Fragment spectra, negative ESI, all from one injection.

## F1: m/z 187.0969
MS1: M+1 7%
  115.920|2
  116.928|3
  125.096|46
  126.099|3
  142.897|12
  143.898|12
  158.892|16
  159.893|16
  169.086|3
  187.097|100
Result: Reads as inorganic or metal-containing ion. This scan alone may not settle the call. Estimated probability 0.78. Eluted at 21.4 min. CE 21.5.

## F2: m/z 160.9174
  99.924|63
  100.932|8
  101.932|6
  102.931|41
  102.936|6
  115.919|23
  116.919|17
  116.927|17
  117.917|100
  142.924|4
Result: Reads as inorganic or metal-containing ion. Estimated probability 0.80. The spectrum may be mixed. Eluted at 21.4 min. CE 21.5.

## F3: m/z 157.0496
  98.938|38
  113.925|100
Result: Reads as inorganic or metal-containing ion. Estimated probability 0.80. The spectrum may be mixed. Eluted at 21.4 min. CE 21.5.

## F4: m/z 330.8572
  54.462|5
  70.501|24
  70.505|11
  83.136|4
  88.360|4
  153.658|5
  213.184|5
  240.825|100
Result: Reads as inorganic or metal-containing ion. This scan alone may not settle the call. Estimated probability 0.78. Eluted at 21.4 min. CE 21.5.

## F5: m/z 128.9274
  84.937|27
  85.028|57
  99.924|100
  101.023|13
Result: Reads as inorganic or metal-containing ion. This scan alone may not settle the call. Estimated probability 0.78. The spectrum may be mixed. Eluted at 21.4 min. CE 21.5.

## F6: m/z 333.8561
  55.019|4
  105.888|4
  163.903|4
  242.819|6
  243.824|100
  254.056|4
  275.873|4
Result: Reads as inorganic or metal-containing ion. Estimated probability 0.65. Eluted at 21.4 min. CE 21.5.

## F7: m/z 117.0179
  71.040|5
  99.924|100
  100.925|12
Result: Reads as inorganic or metal-containing ion. Estimated probability 0.80. The spectrum may be mixed. Eluted at 21.4 min. CE 21.5.

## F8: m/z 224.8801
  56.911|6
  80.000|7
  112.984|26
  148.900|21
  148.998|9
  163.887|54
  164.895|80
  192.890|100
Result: Reads as inorganic or metal-containing ion. Estimated probability 0.80. Eluted at 21.4 min. CE 21.5.

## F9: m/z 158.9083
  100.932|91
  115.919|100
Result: Reads as inorganic or metal-containing ion. Estimated probability 0.80. The spectrum may be mixed. Eluted at 21.4 min. CE 21.5.

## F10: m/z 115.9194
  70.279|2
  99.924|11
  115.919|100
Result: Reads as inorganic or metal-containing ion. This scan alone may not settle the call. Estimated probability 0.78. Eluted at 21.5 min. CE 21.5.

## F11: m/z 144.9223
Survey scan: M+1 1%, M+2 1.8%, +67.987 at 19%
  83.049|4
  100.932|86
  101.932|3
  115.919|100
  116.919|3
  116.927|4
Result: Reads as inorganic or metal-containing ion. Estimated probability 0.80. Eluted at 21.5 min. CE 21.5.

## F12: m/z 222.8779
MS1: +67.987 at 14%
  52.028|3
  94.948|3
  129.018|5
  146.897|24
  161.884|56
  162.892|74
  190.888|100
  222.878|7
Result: Reads as inorganic or metal-containing ion. Estimated probability 0.80. Eluted at 21.5 min. CE 21.5.

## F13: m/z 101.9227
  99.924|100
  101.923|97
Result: Reads as inorganic or metal-containing ion. This scan alone may not settle the call. Estimated probability 0.78. The spectrum may be mixed. Eluted at 21.5 min. CE 21.5.

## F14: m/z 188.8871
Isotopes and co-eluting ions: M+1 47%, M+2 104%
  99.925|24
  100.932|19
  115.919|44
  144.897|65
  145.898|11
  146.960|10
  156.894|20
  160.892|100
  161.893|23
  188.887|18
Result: Reads as inorganic or metal-containing ion. Estimated probability 0.80. Eluted at 21.5 min. CE 21.5.

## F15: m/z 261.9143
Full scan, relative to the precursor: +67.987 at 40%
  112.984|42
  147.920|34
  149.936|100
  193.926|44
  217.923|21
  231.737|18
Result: Reads as inorganic or metal-containing ion. Estimated probability 0.80. Eluted at 21.5 min. CE 21.5.

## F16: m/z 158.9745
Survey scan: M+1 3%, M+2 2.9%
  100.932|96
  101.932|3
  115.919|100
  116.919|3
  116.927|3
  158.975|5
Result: Reads as inorganic or metal-containing ion. Estimated probability 0.80. Eluted at 21.5 min. CE 21.5.

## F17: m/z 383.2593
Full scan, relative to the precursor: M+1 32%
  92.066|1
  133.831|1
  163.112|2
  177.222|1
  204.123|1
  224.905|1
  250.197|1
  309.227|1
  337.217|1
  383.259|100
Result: Ion formula probably C25H35O3-. Eluted at 21.5 min. CE 21.5.

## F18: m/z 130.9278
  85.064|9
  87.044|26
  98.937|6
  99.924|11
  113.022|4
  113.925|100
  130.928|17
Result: Reads as inorganic or metal-containing ion. Estimated probability 0.80. Eluted at 21.5 min. CE 21.5.

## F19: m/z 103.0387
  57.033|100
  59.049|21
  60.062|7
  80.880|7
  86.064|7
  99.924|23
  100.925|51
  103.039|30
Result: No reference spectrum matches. No formula scored well. Losses from the precursor: CH2O2 to 57.033. The spectrum may be mixed. Eluted at 21.5 min. CE 21.5.

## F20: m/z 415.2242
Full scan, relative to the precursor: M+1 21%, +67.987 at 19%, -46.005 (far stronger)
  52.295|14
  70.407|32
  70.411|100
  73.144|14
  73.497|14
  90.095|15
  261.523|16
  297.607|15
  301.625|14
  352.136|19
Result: Ion formula probably C23H31N2O5-. This ion alone may not settle the call. Much of the strong signal is not assigned to this ion. Eluted at 21.5 min. CE 21.5.

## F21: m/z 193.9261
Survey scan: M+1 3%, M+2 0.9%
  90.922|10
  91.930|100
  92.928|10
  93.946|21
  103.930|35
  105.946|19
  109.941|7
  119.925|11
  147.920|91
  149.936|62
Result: Reads as inorganic or metal-containing ion. Estimated probability 0.80. Eluted at 21.5 min. CE 21.5.

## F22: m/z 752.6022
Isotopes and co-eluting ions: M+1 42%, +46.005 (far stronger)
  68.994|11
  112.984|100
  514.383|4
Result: Ion formula probably C42H83NNaO8-. This ion alone may not settle the call. Eluted at 21.5 min. CE 21.5.

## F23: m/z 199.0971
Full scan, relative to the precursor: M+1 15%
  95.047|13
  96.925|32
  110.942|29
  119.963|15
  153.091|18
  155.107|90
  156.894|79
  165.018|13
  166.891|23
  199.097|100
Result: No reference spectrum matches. No formula scored well. Losses from the precursor: CO2 to 155.107, CH2O2 to 153.091. Eluted at 21.6 min. CE 21.5.

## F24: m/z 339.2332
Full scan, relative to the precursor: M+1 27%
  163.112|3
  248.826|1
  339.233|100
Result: Likely 2,2`-Methylenebis(6-tert-butyl-p-cresol), Cc1cc(Cc2cc(C)cc(C(C)(C)C)c2O)c(O)c(C(C)(C)C)c1 (C23H32O2, [M-H]-). Eluted at 21.6 min. CE 21.5.

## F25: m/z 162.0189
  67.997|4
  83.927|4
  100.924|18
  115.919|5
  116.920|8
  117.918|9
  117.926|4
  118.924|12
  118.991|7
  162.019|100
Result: Reads as inorganic or metal-containing ion. Estimated probability 0.80. Eluted at 21.6 min. CE 21.5.

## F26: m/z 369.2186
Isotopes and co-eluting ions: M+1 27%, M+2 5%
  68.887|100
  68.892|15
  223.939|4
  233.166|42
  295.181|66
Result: Ion formula probably C22H29N2O3-. This scan alone may not settle the call. Eluted at 21.6 min. CE 21.5.

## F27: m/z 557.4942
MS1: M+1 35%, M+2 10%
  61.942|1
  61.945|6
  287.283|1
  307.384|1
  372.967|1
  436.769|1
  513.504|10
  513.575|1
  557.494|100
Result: Ion C37H65O3-, likely [M-H]- of C37H66O3; structure open. Estimated probability 0.84. Eluted at 21.6 min. CE 21.5.
Assigned peaks: 557.494: C37H65O3- (precursor) | 513.504: C36H65O- (loss of CO2)

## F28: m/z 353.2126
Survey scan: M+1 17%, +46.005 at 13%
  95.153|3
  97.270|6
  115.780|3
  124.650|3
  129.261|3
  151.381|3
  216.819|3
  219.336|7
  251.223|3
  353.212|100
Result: Ion formula probably C23H29O3-. This scan alone may not settle the call. Eluted at 21.6 min. CE 21.5.

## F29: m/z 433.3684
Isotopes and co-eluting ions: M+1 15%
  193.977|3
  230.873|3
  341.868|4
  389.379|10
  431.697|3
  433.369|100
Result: The ion is C28H49O3-. This scan alone may not settle the call. Eluted at 21.6 min. CE 21.5.

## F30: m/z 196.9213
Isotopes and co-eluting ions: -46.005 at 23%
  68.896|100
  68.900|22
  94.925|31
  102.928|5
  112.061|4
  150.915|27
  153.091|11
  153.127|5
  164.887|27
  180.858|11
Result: Reads as inorganic or metal-containing ion. Estimated probability 0.65. Eluted at 21.6 min. CE 21.5.

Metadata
Sample origin: Solanum lycopersicum
Instrument: Thermo Q Exactive Plus Orbitrap
Sample metadata: method: C30 reversed phase, negative mode; material: roots; strain: Moneymaker; treatment: control (no waterlogging); extract: isopropanol/chloroform/methanol lipid extraction; chromatography: Reversed phase; Thermo Accucore C30 (150 x 2.1mm,2.6um)
Title: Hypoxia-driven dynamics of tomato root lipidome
